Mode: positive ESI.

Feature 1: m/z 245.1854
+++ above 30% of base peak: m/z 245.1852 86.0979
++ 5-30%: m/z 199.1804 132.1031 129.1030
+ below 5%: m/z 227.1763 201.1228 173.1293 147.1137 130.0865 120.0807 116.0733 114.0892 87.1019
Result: Composition C12H25N2O3+; not identified further. This scan alone may not settle the call. RT = 135 s

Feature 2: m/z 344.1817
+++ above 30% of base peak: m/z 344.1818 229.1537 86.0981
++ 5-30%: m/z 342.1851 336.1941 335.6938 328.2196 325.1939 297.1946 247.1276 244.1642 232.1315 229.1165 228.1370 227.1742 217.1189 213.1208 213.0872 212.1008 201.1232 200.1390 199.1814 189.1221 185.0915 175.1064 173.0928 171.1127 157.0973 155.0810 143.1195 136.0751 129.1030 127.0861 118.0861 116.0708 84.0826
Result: Ion formula probably C15H26N3O6+. This scan alone may not settle the call. RT = 131 s

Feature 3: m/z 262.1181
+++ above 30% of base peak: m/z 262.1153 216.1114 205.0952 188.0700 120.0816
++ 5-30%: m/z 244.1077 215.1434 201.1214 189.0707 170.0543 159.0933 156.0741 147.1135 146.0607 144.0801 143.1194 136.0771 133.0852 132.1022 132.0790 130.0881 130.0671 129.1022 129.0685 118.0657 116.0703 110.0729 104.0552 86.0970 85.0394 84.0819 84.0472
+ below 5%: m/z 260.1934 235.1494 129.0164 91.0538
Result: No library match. No confident formula. Neutral losses: H2O to 244.1077. Low-mass fragments fit 132.1022 C6H14NO2+, 129.1022 C6H13N2O+, 120.0816 C8H10N+, 118.0657 C8H8N+, 116.0703 C5H10NO2+, 86.0970 C5H12N+, 85.0394 C3H5N2O+. Possible markers: 120.0816 (phenylalanine immonium), 86.0970 (leucine or isoleucine immonium). RT = 132 s

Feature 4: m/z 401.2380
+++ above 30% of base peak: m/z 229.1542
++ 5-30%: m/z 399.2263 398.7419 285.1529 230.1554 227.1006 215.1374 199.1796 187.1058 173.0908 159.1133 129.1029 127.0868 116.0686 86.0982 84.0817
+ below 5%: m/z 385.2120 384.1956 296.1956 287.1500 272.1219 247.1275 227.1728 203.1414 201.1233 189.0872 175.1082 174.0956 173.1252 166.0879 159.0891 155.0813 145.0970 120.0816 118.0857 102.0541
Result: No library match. No confident formula. Low-mass fragments fit 159.1133 C7H15N2O2+, 129.1029 C6H13N2O+, 127.0868 C6H11N2O+. RT = 137 s

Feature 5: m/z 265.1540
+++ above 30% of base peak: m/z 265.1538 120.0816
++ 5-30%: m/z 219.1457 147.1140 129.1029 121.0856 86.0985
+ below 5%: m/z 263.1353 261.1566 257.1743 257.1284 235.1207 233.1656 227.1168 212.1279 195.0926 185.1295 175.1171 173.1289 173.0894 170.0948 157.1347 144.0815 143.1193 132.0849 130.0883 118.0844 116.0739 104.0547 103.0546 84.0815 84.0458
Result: Likely formula C14H20N2O3 ([M+H]+, ion C14H21N2O3+). This scan alone may not settle the call. Confidence 0.86. RT = 131 s.
Chance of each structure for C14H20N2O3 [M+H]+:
- Phenylalanylvaline, CC(C)C(NC(=O)C(N)Cc1ccccc1)C(=O)O: 12%
- something else: 88%
Peak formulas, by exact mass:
- 84.0815 C5H10N+
- 120.0816 C8H10N+
- 129.1029 C6H13N2O+
- 265.1538 C14H21N2O3+ (precursor)

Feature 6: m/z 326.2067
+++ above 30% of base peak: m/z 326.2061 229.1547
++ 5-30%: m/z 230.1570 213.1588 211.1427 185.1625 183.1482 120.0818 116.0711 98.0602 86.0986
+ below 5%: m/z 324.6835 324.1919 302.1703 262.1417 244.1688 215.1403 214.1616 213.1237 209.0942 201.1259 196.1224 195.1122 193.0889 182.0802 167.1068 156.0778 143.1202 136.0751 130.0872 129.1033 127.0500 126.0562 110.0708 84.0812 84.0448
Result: Tentatively Pro-Pro-Ile, CCC(C)C(NC(=O)C1CCCN1C(=O)C1CCCN1)C(=O)O or a related isomer (C16H27N3O4, [M+H]+). Likely class: Polypeptides. Confidence 0.50. RT = 136 s.
Chance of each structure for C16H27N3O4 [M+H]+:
- Pro-Pro-Ile, CCC(C)C(NC(=O)C1CCCN1C(=O)C1CCCN1)C(=O)O: 34%
- something else: 66%
Peak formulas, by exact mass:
- 84.0812 C5H10N+
- 98.0602 C5H8NO+
- 110.0708 C5H8N3+
- 116.0711 C5H10NO2+
- 120.0818 C8H10N+
- 130.0872 C6H12NO2+
- 136.0751 C8H10NO+
- 156.0778 C6H10N3O2+
- 195.1122 C10H15N2O2+
- 213.1237 C10H17N2O3+
- 229.1547 C11H21N2O3+
- 326.2061 C16H28N3O4+ (precursor)

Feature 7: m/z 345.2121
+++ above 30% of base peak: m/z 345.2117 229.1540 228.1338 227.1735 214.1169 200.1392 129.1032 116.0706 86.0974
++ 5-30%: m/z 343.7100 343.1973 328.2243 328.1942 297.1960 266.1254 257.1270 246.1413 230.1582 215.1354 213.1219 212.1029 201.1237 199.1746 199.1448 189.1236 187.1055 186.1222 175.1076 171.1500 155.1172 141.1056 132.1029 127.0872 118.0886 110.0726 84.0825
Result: Likely formula C15H28N4O5 ([M+H]+, ion C15H29N4O5+). Confidence 0.76. RT = 135 s.
Peak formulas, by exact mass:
- 86.0974 C5H12N+
- 116.0706 C5H10NO2+
- 127.0872 C6H11N2O+
- 129.1032 C6H13N2O+
- 132.1029 C6H14NO2+
- 155.1172 C8H15N2O+
- 171.1500 C9H19N2O+
- 175.1076 C7H15N2O3+
- 189.1236 C8H17N2O3+
- 199.1448 C10H19N2O2+
- 200.1392 C9H18N3O2+
- 201.1237 C9H17N2O3+
- 212.1029 C9H14N3O3+
- 228.1338 C10H18N3O3+
- 229.1540 C11H21N2O3+
- 266.1254 C13H18N2O4+•
- 345.2117 C15H29N4O5+ (precursor)

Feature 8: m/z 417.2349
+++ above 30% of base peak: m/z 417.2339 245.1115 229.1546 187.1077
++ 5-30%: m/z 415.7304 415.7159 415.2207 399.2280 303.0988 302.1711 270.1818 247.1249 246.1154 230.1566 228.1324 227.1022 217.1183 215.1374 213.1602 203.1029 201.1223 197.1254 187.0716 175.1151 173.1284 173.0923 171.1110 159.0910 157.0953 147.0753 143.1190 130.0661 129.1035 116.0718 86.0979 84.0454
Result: Ion formula probably C18H33N4O7+. This scan alone may not settle the call. RT = 132 s

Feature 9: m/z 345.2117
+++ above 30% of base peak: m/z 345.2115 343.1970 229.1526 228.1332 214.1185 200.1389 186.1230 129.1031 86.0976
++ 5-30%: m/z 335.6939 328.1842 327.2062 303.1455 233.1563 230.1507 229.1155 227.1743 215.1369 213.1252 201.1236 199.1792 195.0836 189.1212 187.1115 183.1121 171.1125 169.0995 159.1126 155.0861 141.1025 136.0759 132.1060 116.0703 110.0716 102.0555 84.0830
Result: Likely formula C15H28N4O5 ([M+H]+, ion C15H29N4O5+). RT = 136 s

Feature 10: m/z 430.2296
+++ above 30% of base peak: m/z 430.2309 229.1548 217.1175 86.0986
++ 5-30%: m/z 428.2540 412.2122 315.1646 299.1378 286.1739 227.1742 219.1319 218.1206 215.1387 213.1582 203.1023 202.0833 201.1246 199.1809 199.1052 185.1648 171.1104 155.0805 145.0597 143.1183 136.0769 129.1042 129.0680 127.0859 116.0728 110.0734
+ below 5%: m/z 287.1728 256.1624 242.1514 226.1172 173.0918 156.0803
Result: Ion formula probably C21H33N3NaO5+. This ion alone may not settle the call. Confidence 0.53. RT = 135 s.
Peak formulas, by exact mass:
- 127.0859 C6H11N2O+
- 143.1183 C7H15N2O+
- 156.0803 C11H10N+
- 171.1104 C6H16N2NaO2+
- 173.0918 C7H13N2O3+
- 185.1648 C10H21N2O+
- 199.1052 C7H16N2NaO3+
- 199.1809 C11H23N2O+
- 201.1246 C12H18NaO+
- 203.1023 C8H15N2O4+
- 213.1582 C9H22N2NaO2+
- 215.1387 C10H19N2O3+
- 217.1175 C9H17N2O4+
- 226.1172 C8H17N3NaO3+
- 227.1742 C10H24N2NaO2+
- 229.1548 C11H21N2O3+
- 242.1514 C14H21NNaO+
- 256.1624 C10H23N3NaO3+
- 286.1739 C11H25N3NaO4+
- 287.1728 C15H24N2NaO2+
- 299.1378 C15H20N2NaO3+
- 430.2309 C21H33N3NaO5+ (precursor)

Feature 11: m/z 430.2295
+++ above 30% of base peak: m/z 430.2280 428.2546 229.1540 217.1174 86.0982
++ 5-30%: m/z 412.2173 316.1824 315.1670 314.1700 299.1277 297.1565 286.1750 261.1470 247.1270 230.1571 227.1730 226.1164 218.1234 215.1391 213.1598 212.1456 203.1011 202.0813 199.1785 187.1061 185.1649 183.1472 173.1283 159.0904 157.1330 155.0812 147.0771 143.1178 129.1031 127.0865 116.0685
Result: Likely formula C18H31N5O7 ([M+H]+, ion C18H32N5O7+). This scan alone may not settle the call. Confidence 0.76. RT = 134 s.
Peak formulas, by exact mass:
- 127.0865 C6H11N2O+
- 129.1031 C6H13N2O+
- 143.1178 C7H15N2O+
- 147.0771 C5H11N2O3+
- 155.0812 C7H11N2O2+
- 157.1330 C8H17N2O+
- 173.1283 C8H17N2O2+
- 185.1649 C10H21N2O+
- 213.1598 C11H21N2O2+
- 215.1391 C10H19N2O3+
- 229.1540 C11H21N2O3+
- 261.1470 C14H19N3O2+•
- 297.1565 C13H21N4O4+
- 314.1700 C14H24N3O5+
- 315.1670 C13H23N4O5+
- 316.1824 C9H26N5O7+
- 430.2280 C18H32N5O7+ (precursor)

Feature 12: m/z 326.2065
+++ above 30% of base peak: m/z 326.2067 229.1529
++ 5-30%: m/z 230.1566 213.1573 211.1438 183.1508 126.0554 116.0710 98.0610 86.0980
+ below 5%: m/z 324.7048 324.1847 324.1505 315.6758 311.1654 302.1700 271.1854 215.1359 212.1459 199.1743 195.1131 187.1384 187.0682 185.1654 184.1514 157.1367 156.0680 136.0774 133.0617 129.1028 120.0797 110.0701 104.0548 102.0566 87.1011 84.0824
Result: Composition C16H28N3O4+; not identified further. This scan alone may not settle the call. RT = 134 s

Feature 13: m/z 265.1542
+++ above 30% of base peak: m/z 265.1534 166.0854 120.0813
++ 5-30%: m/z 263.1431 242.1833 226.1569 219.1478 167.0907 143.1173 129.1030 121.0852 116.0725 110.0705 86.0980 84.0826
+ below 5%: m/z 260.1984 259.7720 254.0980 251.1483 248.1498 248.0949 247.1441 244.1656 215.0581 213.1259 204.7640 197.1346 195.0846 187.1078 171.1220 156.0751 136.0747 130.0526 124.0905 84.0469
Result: Likely formula C14H20N2O3 ([M+H]+, ion C14H21N2O3+). This scan alone may not settle the call. Confidence 0.76. RT = 139 s.
Chance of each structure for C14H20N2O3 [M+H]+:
- Valylphenylalanine, CC(C)C(N)C(=O)NC(Cc1ccccc1)C(=O)O: 15%
- Phenamide, CC(C)(N)CC(=O)NC(Cc1ccccc1)C(=O)O: 3%
- something else: 82%
Peak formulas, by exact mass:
- 120.0813 C8H10N+
- 129.1030 C6H13N2O+
- 143.1173 C7H15N2O+
- 166.0854 C9H12NO2+
- 187.1078 C8H15N2O3+
- 247.1441 C14H19N2O2+
- 265.1534 C14H21N2O3+ (precursor)

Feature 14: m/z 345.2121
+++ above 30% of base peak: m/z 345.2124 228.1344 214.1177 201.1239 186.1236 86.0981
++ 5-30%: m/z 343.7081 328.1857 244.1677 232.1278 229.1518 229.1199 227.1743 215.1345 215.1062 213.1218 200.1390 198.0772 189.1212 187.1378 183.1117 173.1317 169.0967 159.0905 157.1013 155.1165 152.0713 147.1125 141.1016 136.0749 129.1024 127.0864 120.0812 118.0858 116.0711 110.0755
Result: Likely formula C15H28N4O5 ([M+H]+, ion C15H29N4O5+). Confidence 0.95. RT = 138 s.
Peak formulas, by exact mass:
- 116.0711 C5H10NO2+
- 118.0858 C5H12NO2+
- 120.0812 C8H10N+
- 127.0864 C6H11N2O+
- 129.1024 C6H13N2O+
- 141.1016 C7H13N2O+
- 147.1125 C6H15N2O2+
- 152.0713 C8H10NO2+
- 157.1013 C12H13+
- 169.0967 C8H13N2O2+
- 173.1317 C13H17+
- 186.1236 C8H16N3O2+
- 198.0772 C9H12NO4+
- 200.1390 C9H18N3O2+
- 201.1239 C9H17N2O3+
- 228.1344 C10H18N3O3+
- 328.1857 C15H26N3O5+
- 345.2124 C15H29N4O5+ (precursor)

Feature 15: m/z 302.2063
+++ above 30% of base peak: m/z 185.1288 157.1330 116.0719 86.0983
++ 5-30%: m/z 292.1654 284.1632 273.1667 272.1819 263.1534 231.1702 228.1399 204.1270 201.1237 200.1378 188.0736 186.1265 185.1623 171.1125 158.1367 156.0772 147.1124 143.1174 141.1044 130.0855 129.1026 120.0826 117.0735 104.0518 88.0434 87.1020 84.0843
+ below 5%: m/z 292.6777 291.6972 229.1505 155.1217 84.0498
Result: Likely formula C14H27N3O4 ([M+H]+, ion C14H28N3O4+). This scan alone may not settle the call. Confidence 0.92. RT = 138 s.
Chance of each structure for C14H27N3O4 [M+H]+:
- Ala-Leu-Val, CC(C)CC(NC(=O)C(C)N)C(=O)NC(C(=O)O)C(C)C: 16%
- Ala-Ile-Val, CCC(C)C(NC(=O)C(C)N)C(=O)NC(C(=O)O)C(C)C: 8%
- Ala-Val-Leu, CC(C)CC(NC(=O)C(NC(=O)C(C)N)C(C)C)C(=O)O: 3%
- something else: 73%
Peak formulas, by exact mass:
- 129.1026 C6H13N2O+
- 130.0855 C6H12NO2+
- 143.1174 C7H15N2O+
- 147.1124 C6H15N2O2+
- 156.0772 C6H10N3O2+
- 157.1330 C8H17N2O+
- 171.1125 C8H15N2O2+
- 185.1288 C9H17N2O2+
- 201.1237 C9H17N2O3+
- 231.1702 C11H23N2O3+

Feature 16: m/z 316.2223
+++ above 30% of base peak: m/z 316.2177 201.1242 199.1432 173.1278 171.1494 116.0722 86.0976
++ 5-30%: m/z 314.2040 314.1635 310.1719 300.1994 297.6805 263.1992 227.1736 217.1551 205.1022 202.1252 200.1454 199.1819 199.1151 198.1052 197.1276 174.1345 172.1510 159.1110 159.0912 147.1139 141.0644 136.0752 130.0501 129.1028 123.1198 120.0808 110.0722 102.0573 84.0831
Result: Likely formula C15H29N3O4 ([M+H]+, ion C15H30N3O4+). This scan alone may not settle the call. Confidence 0.73. RT = 135 s.
Peak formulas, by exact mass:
- 110.0722 C5H8N3+
- 120.0808 C8H10N+
- 129.1028 C6H13N2O+
- 130.0501 C5H8NO3+
- 136.0752 C8H10NO+
- 147.1139 C6H15N2O2+
- 159.0912 C10H11N2+
- 171.1494 C9H19N2O+
- 173.1278 C8H17N2O2+
- 197.1276 C10H17N2O2+
- 201.1242 C9H17N2O3+
- 217.1551 C10H21N2O3+

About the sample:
Source: Mus musculus
Acquired on: maXis
Study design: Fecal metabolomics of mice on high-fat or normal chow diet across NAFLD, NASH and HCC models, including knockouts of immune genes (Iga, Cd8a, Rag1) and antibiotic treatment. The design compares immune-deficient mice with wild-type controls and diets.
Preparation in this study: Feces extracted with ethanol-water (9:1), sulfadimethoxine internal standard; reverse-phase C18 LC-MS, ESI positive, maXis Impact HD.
Sample metadata: time: 11 months; antibiotics: none; strain: C57Bl/6; method: reverse phase C18, ESI positive, maXis Impact HD; health: SI, NASH, obese; treatment: high-fat diet; material: feces; extract: ethanol-water (9:1)
Study: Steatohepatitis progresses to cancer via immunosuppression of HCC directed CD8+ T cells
